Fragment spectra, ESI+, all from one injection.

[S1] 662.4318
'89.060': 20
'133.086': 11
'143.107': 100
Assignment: Likely CCCCCC(=O)OCCOCCOCCOCCOCCOCCOCCOCCOCCOCCOCCOCCO (C30H60O14, [M+NH4]+). It comes off at 4.6 min.
Candidates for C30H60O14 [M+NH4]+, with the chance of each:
CCCCCC(=O)OCCOCCOCCOCCOCCOCCOCCOCCOCCOCCOCCOCCO (74%)
none of these (26%)
Peaks:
89.060 = C4H9O2+ from *CCOCCO
143.107 = C8H15O2+ from *CCOC(=O)CCCCC

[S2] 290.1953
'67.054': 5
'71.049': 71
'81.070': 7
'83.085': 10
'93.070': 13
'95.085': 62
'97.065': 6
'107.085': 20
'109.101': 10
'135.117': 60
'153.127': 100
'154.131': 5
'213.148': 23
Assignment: C14H28NO5+; most likely C14H24O5 as [M+NH4]+. No structure assigned. It comes off at 4.5 min.
Peaks:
67.054 = C5H7+
71.049 = C4H7O+
81.070 = C6H9+
83.085 = C6H11+
93.070 = C7H9+ (loss of C7H19NO5)
95.085 = C7H11+ (loss of C7H17NO5)
97.065 = C6H9O+ (loss of C8H19NO4)
107.085 = C8H11+ (loss of C6H17NO5)
109.101 = C8H13+ (loss of C6H15NO5)
135.117 = C10H15+ (loss of C4H13NO5)
153.127 = C10H17O+ (loss of C4H11NO4)
213.148 = C12H21O3+ (loss of C2H7NO2)

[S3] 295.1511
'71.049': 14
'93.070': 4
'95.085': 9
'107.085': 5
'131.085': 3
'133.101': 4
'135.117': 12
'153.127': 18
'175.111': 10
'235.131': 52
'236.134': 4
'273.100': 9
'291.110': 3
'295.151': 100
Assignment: C14H24NaO5+; most likely C14H24O5 as [M+Na]+. No structure assigned. This scan alone may not settle the call. It comes off at 4.5 min.
Peaks:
71.049 = C4H7O+
93.070 = C7H9+
95.085 = C7H11+
107.085 = C8H11+ (loss of C6H13NaO5)
131.085 = C10H11+ (loss of C4H13NaO5)
135.117 = C10H15+ (loss of C4H9NaO5)
153.127 = C10H17O+ (loss of C4H7NaO4)
175.111 = C12H15O+ (loss of C2H9NaO4)
235.131 = C12H20NaO3+ (loss of C2H4O2)
295.151 = precursor

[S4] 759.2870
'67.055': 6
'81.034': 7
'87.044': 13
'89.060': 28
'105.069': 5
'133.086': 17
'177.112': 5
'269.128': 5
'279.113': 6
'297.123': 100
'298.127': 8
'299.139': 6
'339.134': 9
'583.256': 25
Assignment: C39H43N4O12+; most likely C39H42N4O12 as [M+H]+. No structure assigned. This scan alone may not settle the call. It comes off at 4.6 min.
Peaks:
67.055 = C5H7+
81.034 = C5H5O+
87.044 = C4H7O2+
89.060 = C4H9O2+
105.069 = C8H9+
177.112 = C8H17O4+
269.128 = C16H17N2O2+
279.113 = C17H15N2O2+
297.123 = C17H17N2O3+
299.139 = C17H19N2O3+
339.134 = C19H19N2O4+
583.256 = C33H35N4O6+ (loss of C6H8O6)

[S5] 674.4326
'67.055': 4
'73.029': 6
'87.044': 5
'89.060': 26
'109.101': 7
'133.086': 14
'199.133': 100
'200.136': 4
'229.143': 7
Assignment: C31H64NO14+; most likely C31H60O14 as [M+NH4]+. No structure assigned. It comes off at 4.4 min.
Peaks:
67.055 = C5H7+
73.029 = C3H5O2+
87.044 = C4H7O2+
89.060 = C4H9O2+
109.101 = C8H13+
199.133 = C11H19O3+
229.143 = C12H21O4+

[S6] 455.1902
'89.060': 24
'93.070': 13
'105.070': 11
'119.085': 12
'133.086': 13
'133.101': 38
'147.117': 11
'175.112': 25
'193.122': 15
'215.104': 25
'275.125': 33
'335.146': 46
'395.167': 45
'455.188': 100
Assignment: C20H32NaO10+; most likely C20H32O10 as [M+Na]+. No structure assigned. It comes off at 4.5 min.
Candidates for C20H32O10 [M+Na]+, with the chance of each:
5,6,7,8-tetraacetyloxydodecanoic acid, CCCCC(OC(C)=O)C(OC(C)=O)C(OC(C)=O)C(CCCC(=O)O)OC(C)=O (20%)
none of these (80%)
Peaks:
89.060 = C4H9O2+
93.070 = C7H9+
105.070 = C8H9+
119.085 = C9H11+
147.117 = C11H15+
175.112 = C12H15O+
193.122 = C12H17O2+
215.104 = C12H16NaO2+
275.125 = C14H20NaO4+ (loss of C6H12O6)
335.146 = C16H24NaO6+ (loss of C4H8O4)
395.167 = C18H28NaO8+ (loss of C2H4O2)
455.188 = precursor

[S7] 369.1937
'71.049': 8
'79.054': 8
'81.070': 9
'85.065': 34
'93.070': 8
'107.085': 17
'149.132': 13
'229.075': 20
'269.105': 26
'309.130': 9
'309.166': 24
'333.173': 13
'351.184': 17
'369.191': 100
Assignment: Mass differences fit H2O to 351.184, 2 H2O to 333.173. Small ions: 149.132 C11H17+, 107.085 C8H11+, 93.070 C7H9+, 85.065 C5H9O+, 81.070 C6H9+, 79.054 C6H7+, 71.049 C4H7O+. It comes off at 4.4 min.

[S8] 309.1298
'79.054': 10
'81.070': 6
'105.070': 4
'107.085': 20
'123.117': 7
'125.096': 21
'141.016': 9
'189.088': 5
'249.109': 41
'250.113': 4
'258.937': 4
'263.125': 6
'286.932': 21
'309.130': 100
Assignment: Tentative composition C14H22NaO6+. It comes off at 4.6 min.
Peaks:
79.054 = C6H7+
81.070 = C6H9+
105.070 = C8H9+
107.085 = C8H11+
123.117 = C9H15+ (loss of C5H7NaO6)
125.096 = C8H13O+ (loss of C6H9NaO5)
141.016 = C4H6NaO4+ (loss of C10H16O2)
189.088 = C10H14NaO2+ (loss of C4H8O4)
249.109 = C12H18NaO4+ (loss of C2H4O2)
263.125 = C13H20NaO4+ (loss of CH2O2)
309.130 = precursor

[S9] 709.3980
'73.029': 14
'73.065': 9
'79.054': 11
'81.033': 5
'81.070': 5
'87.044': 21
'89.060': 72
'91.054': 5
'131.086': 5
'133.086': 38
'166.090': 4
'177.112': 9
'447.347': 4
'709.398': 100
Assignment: C32H62NaO15+; most likely C32H62O15 as [M+Na]+. No structure assigned. This scan alone may not settle the call. It comes off at 4.4 min.
Candidates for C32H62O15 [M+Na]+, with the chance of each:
CCCCCCCC(=O)OCCOCCOCCOCCOCCOCCOCCOCCOCCOCCOCCOCC(=O)O (15%)
CCCCC(CC)C(=O)OCCOCCOCCOCCOCCOCCOCCOCCOCCOCCOCCOCC(=O)O (11%)
none of these (74%)
Peaks:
73.029 = C3H5O2+
73.065 = C4H9O+
79.054 = C6H7+
81.033 = C5H5O+
81.070 = C6H9+
87.044 = C4H7O2+
89.060 = C4H9O2+
91.054 = C7H7+
131.086 = C10H11+
177.112 = C8H17O4+
709.398 = precursor

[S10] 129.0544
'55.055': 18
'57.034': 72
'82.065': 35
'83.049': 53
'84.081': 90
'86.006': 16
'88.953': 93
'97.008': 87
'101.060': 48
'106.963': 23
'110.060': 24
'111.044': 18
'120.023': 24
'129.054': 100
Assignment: Mass differences fit H2O to 111.044, CO to 101.060, CH2O2 to 83.049, C2H2O3 to 55.055. Small ions: 101.060 C5H9O2+, 83.049 C5H7O+, 57.034 C3H5O+, 55.055 C4H7+. It comes off at 4.6 min.

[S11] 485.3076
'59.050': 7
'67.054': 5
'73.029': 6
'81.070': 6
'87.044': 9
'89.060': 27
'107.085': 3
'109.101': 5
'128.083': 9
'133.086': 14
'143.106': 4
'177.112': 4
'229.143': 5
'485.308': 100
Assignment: Small ions: 109.101 C8H13+, 107.085 C8H11+, 89.060 C4H9O2+, 87.044 C4H7O2+, 81.070 C6H9+, 73.029 C3H5O2+, 67.054 C5H7+, 59.050 C3H7O+. Possible markers: 89.060 (polyethylene glycol unit). Formula candidates: C26H45O8+ (93% of fragment height). It comes off at 4.6 min.

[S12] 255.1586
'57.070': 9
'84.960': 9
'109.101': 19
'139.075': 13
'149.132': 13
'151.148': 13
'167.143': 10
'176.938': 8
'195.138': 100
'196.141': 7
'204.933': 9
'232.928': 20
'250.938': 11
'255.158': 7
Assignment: C14H23O4+; most likely C14H22O4 as [M+H]+. No structure assigned. It comes off at 4.6 min.
Peaks:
57.070 = C4H9+ (loss of C10H14O4)
109.101 = C8H13+ (loss of C6H10O4)
139.075 = C8H11O2+ (loss of C6H12O2)
149.132 = C11H17+ (loss of C3H6O4)
151.148 = C11H19+ (loss of C3H4O4)
167.143 = C11H19O+ (loss of C3H4O3)
195.138 = C12H19O2+ (loss of C2H4O2)
255.158 = precursor

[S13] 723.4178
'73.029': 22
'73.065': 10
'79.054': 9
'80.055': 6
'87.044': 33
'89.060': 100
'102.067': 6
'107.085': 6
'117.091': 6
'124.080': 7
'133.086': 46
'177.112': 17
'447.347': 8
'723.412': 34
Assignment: Small ions: 107.085 C8H11+, 89.060 C4H9O2+, 87.044 C4H7O2+, 79.054 C6H7+, 73.065 C4H9O+, 73.029 C3H5O2+. Possible markers: 89.060 (polyethylene glycol unit). Formula candidates: C35H63O15+ (92% of fragment height). It comes off at 4.4 min.

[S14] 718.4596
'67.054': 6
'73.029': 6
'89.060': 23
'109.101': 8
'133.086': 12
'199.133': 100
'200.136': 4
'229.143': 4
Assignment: C33H68NO15+; most likely C33H64O15 as [M+NH4]+. No structure assigned. It comes off at 4.4 min.
Peaks:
67.054 = C5H7+
73.029 = C3H5O2+
89.060 = C4H9O2+
109.101 = C8H13+
199.133 = C11H19O3+
229.143 = C12H21O4+

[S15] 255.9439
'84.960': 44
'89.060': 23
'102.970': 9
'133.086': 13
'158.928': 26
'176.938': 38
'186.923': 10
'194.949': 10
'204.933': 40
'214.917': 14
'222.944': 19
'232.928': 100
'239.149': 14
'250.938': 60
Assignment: Likely inorganic or metal-containing ion. It comes off at 4.4 min.

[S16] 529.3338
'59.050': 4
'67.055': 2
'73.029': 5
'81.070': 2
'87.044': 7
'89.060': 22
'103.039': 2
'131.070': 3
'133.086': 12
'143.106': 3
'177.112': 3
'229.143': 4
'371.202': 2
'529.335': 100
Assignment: Small ions: 131.070 C6H11O3+, 103.039 C4H7O3+, 89.060 C4H9O2+, 87.044 C4H7O2+, 81.070 C6H9+, 73.029 C3H5O2+, 67.055 C5H7+, 59.050 C3H7O+. Possible markers: 89.060 (polyethylene glycol unit). Formula candidates: C28H49O9+ (92% of fragment height). It comes off at 4.6 min.

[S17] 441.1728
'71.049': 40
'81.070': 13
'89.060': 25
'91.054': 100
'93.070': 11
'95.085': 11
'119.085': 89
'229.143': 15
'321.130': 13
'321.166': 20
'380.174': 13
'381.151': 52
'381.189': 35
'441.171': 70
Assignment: Mass differences fit C2H4O2 to 381.151. Small ions: 119.085 C9H11+, 95.085 C7H11+, 93.070 C7H9+, 91.054 C7H7+, 89.060 C4H9O2+, 81.070 C6H9+, 71.049 C4H7O+. Possible markers: 91.054 (benzyl or tropylium), 89.060 (polyethylene glycol unit). Formula candidates: C19H30NaO10+ (96% of fragment height); C25H29O5S+ (96% of fragment height). It comes off at 4.4 min.

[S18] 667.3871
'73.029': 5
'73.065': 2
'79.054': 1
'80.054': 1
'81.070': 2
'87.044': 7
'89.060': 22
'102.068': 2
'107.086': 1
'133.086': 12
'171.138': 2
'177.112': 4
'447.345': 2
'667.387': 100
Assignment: Tentatively CCCCCC(=O)OCCOCCOCCOCCOCCOCCOCCOCCOCCOCCOCCOCCO (C30H60O14, [M+Na]+). Another ion of the same compound would help confirm this. It comes off at 4.6 min.
Peaks:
73.029 = C3H5O2+
73.065 = C4H9O+
79.054 = C6H7+
81.070 = C6H9+
87.044 = C4H7O2+
89.060 = C4H9O2+
107.086 = C8H11+
171.138 = C10H19O2+
177.112 = C8H17O4+
447.345 = C28H47O4+
667.387 = precursor

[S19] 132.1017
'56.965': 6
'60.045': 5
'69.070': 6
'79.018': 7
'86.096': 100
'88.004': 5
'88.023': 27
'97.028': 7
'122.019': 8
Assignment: [M+H]+ of C6H13NO2; a weak lead is Leucine, CC(C)CC(N)C(=O)O or something close to it. It comes off at 4.4 min.
Candidates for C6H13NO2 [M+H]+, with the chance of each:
Leucine, CC(C)CC(N)C(=O)O (50%)
Isoleucine, CCC(C)C(N)C(=O)O (8%)
Norleucine, CCCCC(N)C(=O)O (3%)
none of these (39%)
Peaks:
60.045 = C2H6NO+ (loss of C4H8O)
69.070 = C5H9+ (loss of CH5NO2)
86.096 = C5H12N+ (loss of CH2O2)

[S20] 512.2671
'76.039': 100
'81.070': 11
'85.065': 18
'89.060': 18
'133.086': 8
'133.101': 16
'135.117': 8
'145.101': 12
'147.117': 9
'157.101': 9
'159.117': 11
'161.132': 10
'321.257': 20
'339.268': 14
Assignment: C26H42NO7S+; most likely C26H41NO7S as [M+H]+. No structure assigned. It comes off at 4.4 min.
Candidates, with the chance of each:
CC(CCC(=O)NCC(=O)O)C1CCC2C3CC=C4CC(OS(=O)(=O)O)CCC4(C)C3CCC12C as [M+H]+ (27%)
CC(CCC(=O)NCC(=O)O)C1CCC2C3C(O)CC4CC(OS(=O)(=O)O)CCC4(C)C3CCC12C as [M+H-H2O]+ (5%)
none of these (68%)
Peaks:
76.039 = C2H6NO2+
81.070 = C6H9+
85.065 = C5H9O+
135.117 = C10H15+
145.101 = C11H13+
147.117 = C11H15+
157.101 = C12H13+
159.117 = C12H15+
161.132 = C12H17+
321.257 = C24H33+ (loss of C2H9NO7S)
339.268 = C24H35O+ (loss of C2H7NO6S)

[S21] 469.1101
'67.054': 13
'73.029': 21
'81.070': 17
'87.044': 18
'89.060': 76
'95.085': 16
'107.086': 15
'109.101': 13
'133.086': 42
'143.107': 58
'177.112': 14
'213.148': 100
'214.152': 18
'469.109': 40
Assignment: Small ions: 143.107 C8H15O2+, 109.101 C8H13+, 107.086 C8H11+, 95.085 C7H11+, 89.060 C4H9O2+, 87.044 C4H7O2+, 81.070 C6H9+, 73.029 C3H5O2+, 67.054 C5H7+. Possible markers: 89.060 (polyethylene glycol unit). Formula candidates: C17H26O13P+ (95% of fragment height); C24H21O10+ (95% of fragment height); C22H22NaO10+ (95% of fragment height). It comes off at 4.5 min.

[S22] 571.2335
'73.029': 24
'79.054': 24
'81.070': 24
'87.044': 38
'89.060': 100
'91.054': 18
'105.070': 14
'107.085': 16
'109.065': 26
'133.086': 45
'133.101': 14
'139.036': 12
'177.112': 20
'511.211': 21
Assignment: Formula candidates: C22H39N2O15+ (92% of fragment height); C34H35O8+ (92% of fragment height). The first would be C22H38N2O15 as [M+H]+. Assuming C22H39N2O15+: fragment formulas: 511.211 C20H35N2O13+, 177.112 C8H17O4+, 109.065 C7H9O+, 107.085 C8H11+, 105.070 C8H9+, 91.054 C7H7+, 89.060 C4H9O2+, 87.044 C4H7O2+, 81.070 C6H9+, 79.054 C6H7+, 73.029 C3H5O2+. It comes off at 4.5 min.

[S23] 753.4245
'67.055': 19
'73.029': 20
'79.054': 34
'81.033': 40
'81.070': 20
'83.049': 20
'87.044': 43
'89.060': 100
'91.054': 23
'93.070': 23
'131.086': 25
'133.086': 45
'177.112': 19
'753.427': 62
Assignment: C34H66NaO16+; most likely C34H66O16 as [M+Na]+. No structure assigned. Another ion of the same compound would help confirm this. It comes off at 4.4 min.
Peaks:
67.055 = C5H7+
73.029 = C3H5O2+
79.054 = C6H7+
81.033 = C5H5O+
81.070 = C6H9+
83.049 = C5H7O+
87.044 = C4H7O2+
89.060 = C4H9O2+
91.054 = C7H7+
93.070 = C7H9+
131.086 = C10H11+
177.112 = C8H17O4+
753.427 = precursor

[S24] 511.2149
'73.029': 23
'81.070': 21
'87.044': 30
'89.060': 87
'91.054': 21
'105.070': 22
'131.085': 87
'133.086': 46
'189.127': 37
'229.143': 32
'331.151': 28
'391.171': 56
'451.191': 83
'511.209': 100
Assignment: Mass differences fit C6H12O6 to 331.151. Small ions: 131.085 C10H11+, 105.070 C8H9+, 91.054 C7H7+, 89.060 C4H9O2+, 87.044 C4H7O2+, 81.070 C6H9+, 73.029 C3H5O2+. Possible markers: 91.054 (benzyl or tropylium), 89.060 (polyethylene glycol unit). It comes off at 4.6 min.

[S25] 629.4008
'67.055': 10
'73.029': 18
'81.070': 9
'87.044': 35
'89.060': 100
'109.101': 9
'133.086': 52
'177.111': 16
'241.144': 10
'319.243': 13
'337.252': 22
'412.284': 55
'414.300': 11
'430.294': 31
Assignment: Tentative composition C32H57N2O10+. Another ion of the same compound would help confirm this. It comes off at 4.5 min.
Peaks:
67.055 = C5H7+
73.029 = C3H5O2+
81.070 = C6H9+
87.044 = C4H7O2+
89.060 = C4H9O2+
109.101 = C8H13+
177.111 = C8H17O4+
241.144 = C13H21O4+
319.243 = C24H31+
337.252 = C24H33O+

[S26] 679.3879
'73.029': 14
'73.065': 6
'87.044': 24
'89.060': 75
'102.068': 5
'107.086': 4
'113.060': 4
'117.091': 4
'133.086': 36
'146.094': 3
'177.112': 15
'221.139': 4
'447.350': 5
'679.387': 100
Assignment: C31H60NaO14+; most likely C31H60O14 as [M+Na]+. No structure assigned. Another ion of the same compound would help confirm this. It comes off at 4.4 min.
Peaks:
73.029 = C3H5O2+
73.065 = C4H9O+
87.044 = C4H7O2+
89.060 = C4H9O2+
107.086 = C8H11+
113.060 = C6H9O2+
117.091 = C6H13O2+
177.112 = C8H17O4+
221.139 = C10H21O5+
679.387 = precursor

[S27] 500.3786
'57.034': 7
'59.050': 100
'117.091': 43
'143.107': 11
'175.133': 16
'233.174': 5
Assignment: Likely PPG (8), CC(O)COC(C)COC(C)COC(C)COC(C)COC(C)COC(C)COC(C)CO (C24H50O9, [M+NH4]+). Class: Organooxygen compounds. It comes off at 4.5 min.
Candidates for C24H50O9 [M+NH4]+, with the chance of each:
PPG (8), CC(O)COC(C)COC(C)COC(C)COC(C)COC(C)COC(C)COC(C)CO (72%)
CC(O)COC(C)COC(C)COC(C)COCC(C)OCC(C)OCC(C)OCC(C)O (6%)
none of these (22%)
Peaks:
57.034 = C3H5O+
59.050 = C3H7O+
117.091 = C6H13O2+
143.107 = C8H15O2+
175.133 = C9H19O3+
233.174 = C12H25O4+

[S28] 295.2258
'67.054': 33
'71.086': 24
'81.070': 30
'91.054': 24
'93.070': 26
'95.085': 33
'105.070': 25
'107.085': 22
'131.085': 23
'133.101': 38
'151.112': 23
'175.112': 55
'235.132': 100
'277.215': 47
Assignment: Ion formula C18H31O3+; adduct and structure open. It comes off at 4.4 min.
Peaks:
67.054 = C5H7+
71.086 = C5H11+
81.070 = C6H9+
91.054 = C7H7+
93.070 = C7H9+
95.085 = C7H11+
105.070 = C8H9+ (loss of C10H22O3)
107.085 = C8H11+ (loss of C10H20O3)
131.085 = C10H11+ (loss of C8H20O3)
151.112 = C10H15O+ (loss of C8H16O2)
277.215 = C18H29O2+ (loss of H2O)

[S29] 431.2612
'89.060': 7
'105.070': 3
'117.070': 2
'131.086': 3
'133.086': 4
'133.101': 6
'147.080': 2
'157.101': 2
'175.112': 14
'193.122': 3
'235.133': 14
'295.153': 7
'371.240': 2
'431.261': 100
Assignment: Mass differences fit C2H4O2 to 371.240. Small ions: 157.101 C12H13+, 131.086 C10H11+, 117.070 C9H9+, 105.070 C8H9+, 89.060 C4H9O2+. Possible markers: 89.060 (polyethylene glycol unit). It comes off at 4.6 min.

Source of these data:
Source: Homo sapiens
MS platform: Q Exactive
Study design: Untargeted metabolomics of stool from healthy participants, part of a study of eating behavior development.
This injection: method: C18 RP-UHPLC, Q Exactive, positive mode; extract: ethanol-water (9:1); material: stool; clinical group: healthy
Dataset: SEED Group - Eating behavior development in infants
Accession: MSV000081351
